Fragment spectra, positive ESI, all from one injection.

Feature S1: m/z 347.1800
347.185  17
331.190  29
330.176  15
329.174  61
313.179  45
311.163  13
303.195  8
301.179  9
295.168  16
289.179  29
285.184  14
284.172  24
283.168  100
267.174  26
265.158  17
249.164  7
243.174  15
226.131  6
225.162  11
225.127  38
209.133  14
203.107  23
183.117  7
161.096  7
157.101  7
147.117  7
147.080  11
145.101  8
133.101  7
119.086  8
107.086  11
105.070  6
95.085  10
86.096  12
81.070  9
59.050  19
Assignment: Small ions: 157.101 C12H13+, 147.117 C11H15+, 145.101 C11H13+, 133.101 C10H13+, 119.086 C9H11+, 107.086 C8H11+, 105.070 C8H9+, 95.085 C7H11+, 86.096 C5H12N+, 81.070 C6H9+, 59.050 C3H7O+. Retention time: 2.9 min.

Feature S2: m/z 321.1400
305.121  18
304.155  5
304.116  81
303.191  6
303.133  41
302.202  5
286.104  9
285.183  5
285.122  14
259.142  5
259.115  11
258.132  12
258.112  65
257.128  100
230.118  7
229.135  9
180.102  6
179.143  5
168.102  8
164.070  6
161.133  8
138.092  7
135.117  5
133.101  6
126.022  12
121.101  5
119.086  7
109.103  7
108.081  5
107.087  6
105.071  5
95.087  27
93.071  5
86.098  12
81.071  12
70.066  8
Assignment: Small ions: 135.117 C10H15+, 121.101 C9H13+, 119.086 C9H11+, 108.081 C7H10N+. Retention time: 2.9 min.

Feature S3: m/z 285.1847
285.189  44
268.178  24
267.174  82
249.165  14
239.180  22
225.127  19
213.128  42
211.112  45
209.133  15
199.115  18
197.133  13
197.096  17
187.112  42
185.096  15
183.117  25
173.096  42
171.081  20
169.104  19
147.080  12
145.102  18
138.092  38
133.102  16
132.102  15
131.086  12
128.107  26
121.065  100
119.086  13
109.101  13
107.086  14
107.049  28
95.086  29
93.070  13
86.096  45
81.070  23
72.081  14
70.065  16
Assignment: Losses from the precursor: H2O to 267.174, 2 H2O to 249.165, CH2O2 to 239.180. Small ions: 145.102 C11H13+, 133.102 C10H13+, 131.086 C10H11+, 119.086 C9H11+, 109.101 C8H13+, 107.086 C8H11+, 95.086 C7H11+, 93.070 C7H9+, 86.096 C5H12N+, 81.070 C6H9+, 72.081 C4H10N+, 70.065 C4H8N+. Retention time: 2.9 min.

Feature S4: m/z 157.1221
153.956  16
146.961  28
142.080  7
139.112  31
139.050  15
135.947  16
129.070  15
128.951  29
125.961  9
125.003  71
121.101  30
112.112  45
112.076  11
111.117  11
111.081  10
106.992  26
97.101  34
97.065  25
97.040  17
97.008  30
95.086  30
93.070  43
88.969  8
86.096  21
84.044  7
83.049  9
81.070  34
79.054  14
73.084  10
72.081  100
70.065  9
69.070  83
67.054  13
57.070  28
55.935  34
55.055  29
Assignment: Losses from the precursor: H2O to 139.112, 2 H2O to 121.101, CH2O2 to 111.117, C2H4O2 to 97.101. Small ions: 112.112 C7H14N+, 111.117 C8H15+, 97.101 C7H13+, 95.086 C7H11+, 86.096 C5H12N+, 84.044 C4H6NO+, 81.070 C6H9+, 69.070 C5H9+, 67.054 C5H7+, 57.070 C4H9+, 55.055 C4H7+. Retention time: 2.9 min.

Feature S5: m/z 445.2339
445.233  24 (C24H33N2O6+ precursor)
268.173  13
267.170  74 (C14H23N2O3+)
251.147  17
250.143  100 (C14H20NO3+)
249.160  6 (C14H21N2O2+)
179.070  16 (C10H11O3+)
138.063  4
137.060  48 (C8H9O2+)
86.096  8 (C5H12N+)
72.081  63 (C4H10N+)
Assignment: [M+H]+ of C24H32N2O6; best candidate, uncertain: JBIR-94, COc1cc(CCC(=O)NCCCCNC(=O)CCc2ccc(O)c(OC)c2)ccc1O. Likely class: Phenols. Retention time: 2.9 min.
Chance of each structure for C24H32N2O6 [M+H]+: 0.70 JBIR-94, COc1cc(CCC(=O)NCCCCNC(=O)CCc2ccc(O)c(OC)c2)ccc1O; 0.30 not listed

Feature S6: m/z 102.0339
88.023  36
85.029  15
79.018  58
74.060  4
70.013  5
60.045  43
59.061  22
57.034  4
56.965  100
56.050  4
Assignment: Unknown. Retention time: 2.9 min.

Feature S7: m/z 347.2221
331.189  31 (C20H27O4+ (loss of CH4))
330.219  28
329.216  100
329.177  27
313.179  21 (C20H25O3+ (loss of CH6O))
312.203  20
311.199  72 (C21H27O2+ (loss of 2 H2O))
289.179  18 (C18H25O3+ (loss of C3H6O))
285.184  16 (C19H25O2+ (loss of C2H6O2))
283.173  49
267.174  17 (C19H23O+ (loss of C2H8O3))
265.199  27
265.163  19
253.195  15 (C19H25+ (loss of C2H6O4))
251.179  21 (C19H23+ (loss of C2H8O4))
225.128  18
217.122  17 (C14H17O2+)
209.133  18
203.107  26 (C13H15O2+)
173.133  21 (C13H17+)
171.117  20 (C13H15+)
161.132  24 (C12H17+)
159.117  53 (C12H15+)
157.101  23 (C12H13+)
147.117  28 (C11H15+)
147.081  16 (C10H11O+)
145.101  32 (C11H13+)
133.101  21 (C10H13+)
131.086  22 (C10H11+)
121.101  20 (C9H13+)
119.086  21 (C9H11+)
107.086  36 (C8H11+)
105.070  21 (C8H9+)
95.085  21 (C7H11+)
93.070  19 (C7H9+)
81.070  30 (C6H9+)
Assignment: Likely formula C21H30O4 ([M+H]+, ion C21H31O4+). Retention time: 2.9 min.

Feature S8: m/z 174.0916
174.091  100 (C11H12NO+ precursor)
157.101  6
147.119  2
147.064  5
146.060  45 (C9H8NO+ (loss of C2H4))
133.103  2
131.086  2 (C10H11+ (loss of HNCO))
129.070  3 (C10H9+ (loss of CH3NO))
119.086  4 (C9H11+ (loss of C2HNO))
105.070  2 (C8H9+ (loss of C3H3NO))
91.054  4 (C7H7+ (loss of C4H5NO))
86.097  2
Assignment: Likely formula C11H11NO ([M+H]+, ion C11H12NO+). Retention time: 2.9 min.

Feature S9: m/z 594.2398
480.264  6
479.265  24
478.262  71 (C22H40NO10+)
461.255  16
460.252  46 (C22H38NO9+)
378.174  5
354.251  5
353.247  19 (C24H33O2+)
336.240  28
335.236  100 (C24H31O+)
318.229  7
317.226  24 (C24H29+)
283.205  4 (C20H27O+)
253.158  16 (C18H21O+)
243.174  4 (C17H23O+)
235.148  17 (C18H19+)
229.159  7 (C16H21O+)
227.143  22 (C16H19O+)
225.163  8 (C17H21+)
223.148  5 (C17H19+)
211.148  6 (C16H19+)
209.132  13 (C16H17+)
208.064  48 (C7H14NO4S+)
199.148  11 (C15H19+)
197.133  7 (C15H17+)
185.133  6 (C14H17+)
183.117  7 (C14H15+)
169.101  4 (C13H13+)
159.117  6 (C12H15+)
157.101  8 (C12H13+)
145.101  4 (C11H13+)
126.022  96 (C2H8NO3S+)
121.101  4 (C9H13+)
95.085  4 (C7H11+)
85.065  5 (C5H9O+)
Assignment: Likely formula C26H43NO10S2 ([M+H]+, ion C26H44NO10S2+). Likely class: Steroids and steroid derivatives. Retention time: 3.0 min.

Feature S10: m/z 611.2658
531.310  7 (C26H47N2O7S+ (loss of SO3))
515.287  11
514.284  34 (C26H44NO7S+ (loss of H3NO3S))
497.276  5
496.273  16
480.267  8
479.266  32
478.262  94 (C22H40NO10+)
462.256  5
461.255  19
460.252  55 (C22H38NO9+)
378.173  6
354.250  5
353.247  17
336.240  27
335.236  100
318.229  7
317.226  25
253.158  17
243.174  4 (C17H23O+)
235.148  13
229.159  7 (C16H21O+)
227.143  20 (C16H19O+)
225.163  6 (C17H21+)
211.148  5 (C16H19+)
209.132  9
208.064  39 (C7H14NO4S+)
199.148  9 (C15H19+)
197.132  4 (C15H17+)
183.117  4 (C14H15+)
157.101  4 (C12H13+)
126.022  65 (C2H8NO3S+)
Assignment: Likely formula C26H43NO10S2 ([M+NH4]+, ion C26H47N2O10S2+). Likely class: Steroids and steroid derivatives. Retention time: 3.0 min.

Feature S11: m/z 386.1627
316.190  5
261.148  9 (C16H21O3+)
234.079  13 (C9H16NO4S+)
166.094  12
165.091  100 (C10H13O2+)
126.022  10 (C2H8NO3S+)
Assignment: [M+H]+ of C18H27NO6S; best candidate, uncertain: alpha-CEHC taurine, Cc1c(C)c2c(c(C)c1O)CCC(C)(CCC(=O)NCCS(=O)(=O)O)O2. Likely class: Benzopyrans. Retention time: 3.0 min.
Chance of each structure for C18H27NO6S [M+H]+: 0.68 alpha-CEHC taurine, Cc1c(C)c2c(c(C)c1O)CCC(C)(CCC(=O)NCCS(=O)(=O)O)O2; 0.32 not listed

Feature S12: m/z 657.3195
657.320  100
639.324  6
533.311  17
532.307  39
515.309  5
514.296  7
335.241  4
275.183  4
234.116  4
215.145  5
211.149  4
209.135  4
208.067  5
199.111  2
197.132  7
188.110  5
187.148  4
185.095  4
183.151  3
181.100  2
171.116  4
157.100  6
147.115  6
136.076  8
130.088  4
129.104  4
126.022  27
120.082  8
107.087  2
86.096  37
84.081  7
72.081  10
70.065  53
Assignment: Small ions: 171.116 C13H15+, 136.076 C8H10NO+, 86.096 C5H12N+, 84.081 C5H10N+, 72.081 C4H10N+, 70.065 C4H8N+. Retention time: 3.0 min.

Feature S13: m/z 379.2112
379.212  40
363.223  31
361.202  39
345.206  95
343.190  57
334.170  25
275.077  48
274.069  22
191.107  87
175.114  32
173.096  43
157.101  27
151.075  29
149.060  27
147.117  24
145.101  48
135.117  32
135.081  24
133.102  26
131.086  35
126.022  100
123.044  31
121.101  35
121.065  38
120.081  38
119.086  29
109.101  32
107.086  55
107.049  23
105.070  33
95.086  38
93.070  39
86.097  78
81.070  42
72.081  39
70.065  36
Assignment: Losses from the precursor: H2O to 361.202, 2 H2O to 343.190. Small ions: 157.101 C12H13+, 147.117 C11H15+, 145.101 C11H13+, 135.117 C10H15+, 135.081 C9H11O+, 133.102 C10H13+, 131.086 C10H11+, 123.044 C7H7O2+, 121.101 C9H13+, 120.081 C8H10N+, 119.086 C9H11+, 109.101 C8H13+, 107.086 C8H11+, 105.070 C8H9+, 95.086 C7H11+, 93.070 C7H9+, 86.097 C5H12N+, 81.070 C6H9+, 72.081 C4H10N+, 70.065 C4H8N+. Retention time: 3.0 min.

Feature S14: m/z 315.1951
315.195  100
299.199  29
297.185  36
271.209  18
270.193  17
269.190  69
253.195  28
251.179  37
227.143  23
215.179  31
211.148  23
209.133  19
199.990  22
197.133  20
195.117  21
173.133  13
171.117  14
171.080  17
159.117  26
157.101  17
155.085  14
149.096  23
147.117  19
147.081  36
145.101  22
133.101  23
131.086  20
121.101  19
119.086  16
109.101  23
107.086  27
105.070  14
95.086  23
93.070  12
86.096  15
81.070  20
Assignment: Losses from the precursor: H2O to 297.185, CH2O2 to 269.190, CH2O2 + H2O to 251.179. Small ions: 173.133 C13H17+, 171.117 C13H15+, 159.117 C12H15+, 157.101 C12H13+, 155.085 C12H11+, 147.117 C11H15+, 145.101 C11H13+, 133.101 C10H13+, 131.086 C10H11+, 121.101 C9H13+, 119.086 C9H11+, 109.101 C8H13+, 107.086 C8H11+, 105.070 C8H9+, 95.086 C7H11+, 93.070 C7H9+, 86.096 C5H12N+, 81.070 C6H9+. Retention time: 3.0 min.

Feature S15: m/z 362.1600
346.169  13
345.174  15
344.153  15 (C16H26NO5S+ (loss of H2O))
336.192  12
299.164  9
291.196  12
221.157  17 (C11H25O2S+)
220.142  16
219.138  100 (C14H19O2+)
203.144  9 (C14H19O+)
192.147  8
191.143  51 (C13H19O+)
173.135  11 (C10H21S+)
163.148  15 (C12H19+)
149.096  12 (C10H13O+)
137.096  8 (C9H13O+)
135.117  10 (C10H15+)
135.081  15 (C9H11O+)
133.102  9 (C10H13+)
126.022  34 (C2H8NO3S+)
125.096  10 (C8H13O+)
123.081  10 (C8H11O+)
121.101  16 (C9H13+)
119.086  11 (C9H11+)
110.060  8 (C6H8NO+)
109.101  11 (C8H13+)
107.086  18 (C8H11+)
105.070  8 (C8H9+)
99.080  8 (C6H11O+)
97.065  9 (C6H9O+)
95.086  16 (C7H11+)
93.070  12 (C7H9+)
86.097  11 (C5H12N+)
81.070  18 (C6H9+)
70.065  10 (C4H8N+)
69.070  10 (C5H9+)
Assignment: Tentative composition C16H28NO6S+. Retention time: 3.0 min.

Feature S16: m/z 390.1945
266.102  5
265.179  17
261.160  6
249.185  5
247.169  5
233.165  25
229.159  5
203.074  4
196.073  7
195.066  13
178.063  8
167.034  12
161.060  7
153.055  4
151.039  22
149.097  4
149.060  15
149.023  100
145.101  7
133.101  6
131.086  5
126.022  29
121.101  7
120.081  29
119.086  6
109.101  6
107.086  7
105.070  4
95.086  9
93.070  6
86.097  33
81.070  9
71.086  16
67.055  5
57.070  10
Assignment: Candidate ion formulas, none certain: C18H32NO6S+ (94% of fragment height). Small ions: 145.101 C11H13+, 133.101 C10H13+, 131.086 C10H11+, 121.101 C9H13+, 120.081 C8H10N+, 119.086 C9H11+, 109.101 C8H13+, 107.086 C8H11+, 95.086 C7H11+, 93.070 C7H9+, 86.097 C5H12N+, 81.070 C6H9+, 71.086 C5H11+, 57.070 C4H9+. Retention time: 3.0 min.

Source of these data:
Source: Mus musculus
MS platform: Q Exactive
Time: age 15 weeks
Health: obstructive sleep apnea model
Genotype: Ldlr knockout
Treatment: intermittent hypoxia and hypercapnia
Material: feces
Medium: high-fat diet
Method: RPLC positive mode Q Exactive
Title: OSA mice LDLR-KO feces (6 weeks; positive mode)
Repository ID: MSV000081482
